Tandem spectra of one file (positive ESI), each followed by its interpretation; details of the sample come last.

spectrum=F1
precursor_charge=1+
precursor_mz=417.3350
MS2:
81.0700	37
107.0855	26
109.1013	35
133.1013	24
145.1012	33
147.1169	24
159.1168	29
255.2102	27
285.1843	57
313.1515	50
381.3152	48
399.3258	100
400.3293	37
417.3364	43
Ion formula C27H45O3+; adduct and structure open. (p = 1.00). Eluted at 236 s.
Assigned peaks: 81.0700 C6H9+; 107.0855 C8H11+; 109.1013 C8H13+; 133.1013 C10H13+; 145.1012 C11H13+; 147.1169 C11H15+; 159.1168 C12H15+; 255.2102 C19H27+; 381.3152 C27H41O+ loss of 2 H2O; 399.3258 C27H43O2+ loss of H2O; 417.3364 precursor
Ranked candidates: Secalciferol, C=C1CCC(O)CC1=CC=C1CCCC2(C)C1CCC2C(C)CCC(O)C(C)(C)O as [M+H]+: 19%; epoxy-7alpha-hydroxycholesterol, CC(CCC1OC1(C)C)C1CCC2C3C(O)C=C4CC(O)CCC4(C)C3CCC12C as [M+H]+: 3%; 5beta-Bufol, CC(CCCC(C)(O)CO)C1CCC2C3C(O)CC4CC(O)CCC4(C)C3CC(O)C12C as [M+H-2H2O]+: 3%; not listed: 75%

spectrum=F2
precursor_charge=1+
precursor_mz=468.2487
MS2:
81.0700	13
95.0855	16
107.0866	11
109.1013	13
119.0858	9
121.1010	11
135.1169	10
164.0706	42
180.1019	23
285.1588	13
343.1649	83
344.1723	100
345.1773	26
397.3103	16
Fragments with one fitting formula: 135.1169 C10H15+, 121.1010 C9H13+, 119.0858 C9H11+, 109.1013 C8H13+, 107.0866 C8H11+, 95.0855 C7H11+, 81.0700 C6H9+. Eluted at 275 s.

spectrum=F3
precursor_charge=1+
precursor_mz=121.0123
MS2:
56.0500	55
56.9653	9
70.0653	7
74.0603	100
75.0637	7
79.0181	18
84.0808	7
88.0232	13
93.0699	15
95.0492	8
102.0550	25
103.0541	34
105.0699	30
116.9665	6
Unassigned. Eluted at 48 s.

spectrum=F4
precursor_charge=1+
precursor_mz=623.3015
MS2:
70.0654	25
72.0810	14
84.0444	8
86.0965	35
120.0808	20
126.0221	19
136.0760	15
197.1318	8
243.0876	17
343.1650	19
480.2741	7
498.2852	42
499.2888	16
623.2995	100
Fragments with one fitting formula: 120.0808 C8H10N+, 86.0965 C5H12N+, 84.0444 C4H6NO+, 72.0810 C4H10N+, 70.0654 C4H8N+. Eluted at 167 s.

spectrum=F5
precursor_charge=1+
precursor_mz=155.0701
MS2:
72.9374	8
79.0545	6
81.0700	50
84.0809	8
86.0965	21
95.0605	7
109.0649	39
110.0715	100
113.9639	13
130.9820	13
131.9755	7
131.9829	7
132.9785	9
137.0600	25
Mass differences fit H2O to 137.0600, CH2O2 to 109.0649, C2H2O3 to 81.0700. Fragments with one fitting formula: 95.0605 C5H7N2+, 81.0700 C6H9+, 79.0545 C6H7+. Eluted at 41 s.

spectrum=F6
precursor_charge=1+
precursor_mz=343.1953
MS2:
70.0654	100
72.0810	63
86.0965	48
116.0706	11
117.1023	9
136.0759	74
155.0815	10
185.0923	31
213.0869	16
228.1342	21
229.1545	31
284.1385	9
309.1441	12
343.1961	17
Likely formula C15H26N4O5 ([M+H]+, ion C15H27N4O5+). Class: Carboxylic acids and derivatives. A better scan would help confirm this. (p = 0.83). Eluted at 90 s.
Assigned peaks: 70.0654 C4H8N+; 72.0810 C4H10N+; 86.0965 C5H12N+; 116.0706 C5H10NO2+; 117.1023 C5H13N2O+; 136.0759 C8H10NO+; 155.0815 C7H11N2O2+; 185.0923 C8H13N2O3+; 213.0869 C9H13N2O4+; 228.1342 C10H18N3O3+; 229.1545 C11H21N2O3+; 343.1961 precursor
Ranked candidates for C15H26N4O5 [M+H]+: Asn-Ile-Pro, CCC(C)C(NC(=O)C(N)CC(N)=O)C(=O)N1CCCC1C(=O)O: 10%; Asn-Leu-Pro, CC(C)CC(NC(=O)C(N)CC(N)=O)C(=O)N1CCCC1C(=O)O: 5%; not listed: 85%

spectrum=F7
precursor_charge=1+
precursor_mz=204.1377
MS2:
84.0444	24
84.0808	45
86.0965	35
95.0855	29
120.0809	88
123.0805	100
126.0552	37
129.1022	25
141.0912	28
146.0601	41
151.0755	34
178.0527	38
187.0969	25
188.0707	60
Ion formula probably C13H18NO+. This spectrum alone may not be enough to confirm it. (p = 0.54). Eluted at 104 s.
Assigned peaks: 84.0444 C4H6NO+; 84.0808 C5H10N+; 86.0965 C5H12N+; 95.0855 C7H11+; 120.0809 C8H10N+ loss of C5H8O; 123.0805 C8H11O+ loss of C5H7N; 146.0601 C9H8NO+ loss of C4H10

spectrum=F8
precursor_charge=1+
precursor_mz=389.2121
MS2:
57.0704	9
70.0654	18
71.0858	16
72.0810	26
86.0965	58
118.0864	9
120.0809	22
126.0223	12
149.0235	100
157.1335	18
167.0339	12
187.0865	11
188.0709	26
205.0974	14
Fragments with one fitting formula: 120.0809 C8H10N+, 118.0864 C5H12NO2+, 86.0965 C5H12N+, 72.0810 C4H10N+, 71.0858 C5H11+, 70.0654 C4H8N+, 57.0704 C4H9+. Eluted at 165 s.

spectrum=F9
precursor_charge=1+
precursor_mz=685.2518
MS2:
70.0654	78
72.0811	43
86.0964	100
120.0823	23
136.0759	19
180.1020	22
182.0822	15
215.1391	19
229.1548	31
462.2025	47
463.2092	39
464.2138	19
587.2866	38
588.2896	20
Ion formula probably C33H41N4O10S+. (p = 0.69). Eluted at 171 s.
Assigned peaks: 70.0654 C4H8N+; 72.0811 C4H10N+; 86.0964 C5H12N+; 136.0759 C8H10NO+; 180.1020 C10H14NO2+; 182.0822 C9H12NO3+; 215.1391 C10H19N2O3+; 229.1548 C11H21N2O3+; 587.2866 C33H39N4O6+ loss of H2O4S

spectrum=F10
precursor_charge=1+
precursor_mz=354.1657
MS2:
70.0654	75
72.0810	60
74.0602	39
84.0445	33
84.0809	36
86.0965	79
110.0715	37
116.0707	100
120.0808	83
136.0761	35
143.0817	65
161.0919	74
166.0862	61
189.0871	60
[M+H]+ of C16H23N3O6; probably Ser-Thr-Phe, CC(O)C(NC(=O)C(N)CO)C(=O)NC(Cc1ccccc1)C(=O)O or a near isomer. Class: Polypeptides. (p = 0.74). Eluted at 93 s.
Assigned peaks: 70.0654 C4H8N+; 72.0810 C4H10N+; 74.0602 C3H8NO+; 84.0445 C4H6NO+; 84.0809 C5H10N+; 86.0965 C5H12N+; 110.0715 C5H8N3+; 116.0707 C5H10NO2+; 120.0808 C8H10N+; 136.0761 C8H10NO+; 143.0817 C6H11N2O2+; 161.0919 C6H13N2O3+; 166.0862 C9H12NO2+; 189.0871 C7H13N2O4+
Ranked candidates for C16H23N3O6 [M+H]+: Ser-Thr-Phe, CC(O)C(NC(=O)C(N)CO)C(=O)NC(Cc1ccccc1)C(=O)O: 74%; not listed: 26%

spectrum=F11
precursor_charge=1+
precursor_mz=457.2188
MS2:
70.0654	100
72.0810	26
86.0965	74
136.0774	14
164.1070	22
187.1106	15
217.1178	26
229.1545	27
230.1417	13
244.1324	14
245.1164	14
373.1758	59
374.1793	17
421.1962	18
Mass differences fit 2 H2O to 421.1962. Fragments with one fitting formula: 86.0965 C5H12N+, 72.0810 C4H10N+, 70.0654 C4H8N+. Eluted at 96 s.

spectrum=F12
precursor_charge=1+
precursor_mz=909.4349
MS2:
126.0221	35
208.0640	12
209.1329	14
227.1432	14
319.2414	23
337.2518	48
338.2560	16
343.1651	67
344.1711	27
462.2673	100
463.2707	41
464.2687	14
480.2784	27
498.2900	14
No confident match or formula. Eluted at 201 s.

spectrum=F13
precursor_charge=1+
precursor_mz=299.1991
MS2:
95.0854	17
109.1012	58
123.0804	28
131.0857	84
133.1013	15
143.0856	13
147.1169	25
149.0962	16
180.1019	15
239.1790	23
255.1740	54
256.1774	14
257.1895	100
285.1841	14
Ion formula probably C20H27O2+. (p = 0.70). Eluted at 290 s.
Assigned peaks: 95.0854 C7H11+; 109.1012 C8H13+; 123.0804 C8H11O+; 131.0857 C10H11+; 133.1013 C10H13+; 143.0856 C11H11+; 147.1169 C11H15+; 149.0962 C10H13O+; 239.1790 C18H23+ loss of C2H4O2; 255.1740 C18H23O+ loss of C2H4O; 257.1895 C18H25O+ loss of C2H2O; 285.1841 C19H25O2+ loss of CH2

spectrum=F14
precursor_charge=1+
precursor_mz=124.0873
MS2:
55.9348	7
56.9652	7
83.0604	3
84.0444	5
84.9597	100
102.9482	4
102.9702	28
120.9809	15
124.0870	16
Ion formula probably C6H10N3+. This spectrum alone may not be enough to confirm it. Some main peaks are unassigned, so the spectrum may be mixed. Eluted at 496 s.

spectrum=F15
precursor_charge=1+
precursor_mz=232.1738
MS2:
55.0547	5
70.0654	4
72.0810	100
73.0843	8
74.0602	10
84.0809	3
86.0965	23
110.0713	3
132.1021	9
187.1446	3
Likely formula C11H22N2O3 ([M+H]+, ion C11H23N2O3+). What was isolated is the M+1 isotope of that ion. (p = 0.93). Eluted at 91 s.

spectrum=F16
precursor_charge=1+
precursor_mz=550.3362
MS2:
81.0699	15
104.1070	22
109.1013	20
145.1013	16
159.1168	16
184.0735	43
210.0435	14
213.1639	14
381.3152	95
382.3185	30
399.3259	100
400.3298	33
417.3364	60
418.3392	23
Tentative formulas, best first: C28H49NNaO8+ (97% of fragment height). Fragments with one fitting formula: 159.1168 C12H15+, 145.1013 C11H13+, 109.1013 C8H13+, 104.1070 C5H14NO+, 81.0699 C6H9+. Eluted at 236 s.

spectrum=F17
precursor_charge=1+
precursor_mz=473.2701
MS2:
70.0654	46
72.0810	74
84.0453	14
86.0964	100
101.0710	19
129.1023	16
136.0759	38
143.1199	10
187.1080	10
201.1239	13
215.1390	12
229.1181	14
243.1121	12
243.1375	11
Ion formula probably C20H37N6O7+. A better scan would help confirm this. (p = 0.69). Eluted at 115 s.
Assigned peaks: 70.0654 C4H8N+; 72.0810 C4H10N+; 84.0453 C4H6NO+; 86.0964 C5H12N+; 101.0710 C4H9N2O+; 129.1023 C6H13N2O+; 136.0759 C8H10NO+; 187.1080 C8H15N2O3+; 201.1239 C9H17N2O3+; 215.1390 C10H19N2O3+; 229.1181 C10H17N2O4+; 243.1121 C14H15N2O2+; 243.1375 C16H19O2+

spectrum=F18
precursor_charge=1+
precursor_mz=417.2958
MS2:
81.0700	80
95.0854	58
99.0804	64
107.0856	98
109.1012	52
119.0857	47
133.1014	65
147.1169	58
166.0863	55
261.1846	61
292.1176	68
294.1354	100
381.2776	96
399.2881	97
Fragments with one fitting formula: 147.1169 C11H15+, 133.1014 C10H13+, 119.0857 C9H11+, 109.1012 C8H13+, 107.0856 C8H11+, 95.0854 C7H11+, 81.0700 C6H9+. Eluted at 212 s.

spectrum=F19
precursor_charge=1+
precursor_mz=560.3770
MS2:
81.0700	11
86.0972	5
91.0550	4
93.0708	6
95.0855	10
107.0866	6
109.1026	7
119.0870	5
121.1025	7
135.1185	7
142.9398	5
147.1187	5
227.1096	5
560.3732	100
Fragments with one fitting formula: 107.0866 C8H11+, 95.0855 C7H11+, 93.0708 C7H9+, 91.0550 C7H7+, 86.0972 C5H12N+, 81.0700 C6H9+. Eluted at 305 s.

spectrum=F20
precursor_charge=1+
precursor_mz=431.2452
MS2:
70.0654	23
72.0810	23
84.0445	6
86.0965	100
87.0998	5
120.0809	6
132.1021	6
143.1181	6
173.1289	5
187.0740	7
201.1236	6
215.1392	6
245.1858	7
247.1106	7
Fragments with one fitting formula: 120.0809 C8H10N+, 86.0965 C5H12N+, 84.0445 C4H6NO+, 72.0810 C4H10N+, 70.0654 C4H8N+. Eluted at 139 s.

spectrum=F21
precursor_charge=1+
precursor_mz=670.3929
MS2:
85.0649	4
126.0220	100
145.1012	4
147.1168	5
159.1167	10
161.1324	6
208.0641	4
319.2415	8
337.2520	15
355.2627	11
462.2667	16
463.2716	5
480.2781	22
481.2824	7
Ion formula probably C35H60NO9S+. (p = 0.72). Eluted at 272 s.
Assigned peaks: 126.0220 C2H8NO3S+; 147.1168 C11H15+; 159.1167 C12H15+; 161.1324 C12H17+; 319.2415 C24H31+; 337.2520 C24H33O+; 355.2627 C24H35O2+; 480.2781 C26H42NO5S+

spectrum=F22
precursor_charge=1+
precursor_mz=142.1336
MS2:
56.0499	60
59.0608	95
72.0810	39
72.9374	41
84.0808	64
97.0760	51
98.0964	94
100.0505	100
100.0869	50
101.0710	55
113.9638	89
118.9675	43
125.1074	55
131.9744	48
Ion formula C7H16N3+; adduct and structure open. (p = 0.96). Eluted at 426 s.
Assigned peaks: 56.0499 C3H6N+ loss of C4H10N2; 59.0608 C2H7N2+ loss of C5H9N; 72.0810 C4H10N+ loss of C3H6N2; 84.0808 C5H10N+ loss of C2H6N2; 97.0760 C5H9N2+ loss of C2H7N; 98.0964 C6H12N+ loss of CH4N2; 100.0869 C4H10N3+ loss of C3H6; 125.1074 C7H13N2+ loss of NH3

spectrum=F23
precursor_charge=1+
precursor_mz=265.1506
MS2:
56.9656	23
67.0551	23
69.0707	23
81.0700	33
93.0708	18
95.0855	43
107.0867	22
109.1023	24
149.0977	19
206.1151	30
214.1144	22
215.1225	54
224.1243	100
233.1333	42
Fragments with one fitting formula: 95.0855 C7H11+, 81.0700 C6H9+. Eluted at 279 s.

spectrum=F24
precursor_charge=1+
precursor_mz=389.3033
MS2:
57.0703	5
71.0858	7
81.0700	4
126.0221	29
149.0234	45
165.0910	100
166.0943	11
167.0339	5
Likely formula C25H40O3 ([M+H]+, ion C25H41O3+). Class: Benzopyrans. (p = 0.90). Eluted at 346 s.
Assigned peaks: 57.0703 C4H9+; 71.0858 C5H11+; 149.0234 C8H5O3+; 165.0910 C10H13O2+
Ranked candidates for C25H40O3 [M+H]+: CC(=O)C(C)CCCC(C)CCCC1(C)CCc2c(C)c(O)c(C)c(C)c2O1: 45%; CCCCCCCCCCC1(C)CCc2c(C)c(OC(C)=O)c(C)c(C)c2O1: 4%; Cc1c(C)c2c(c(C)c1O)CCC(C)(CCCC(C)CCCC(C)CC=O)O2 (in silico): 3%; not listed: 48%

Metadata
Species: Mus musculus
Acquired on: Q-Exactive
Preparation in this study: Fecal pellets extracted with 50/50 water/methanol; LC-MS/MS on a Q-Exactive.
This injection: latitude and longitude as deposited: 32.84 N, 117.26 W; material: feces; genotype: LDLR knockout; medium: high-fat diet; treatment: intermittent hypoxia (IHH); setting: In chamber; dose: 6 weeks; extract: 50/50 water/methanol; time: collection 12; cage: 5
Data set: Mouse Fecal Metabolites
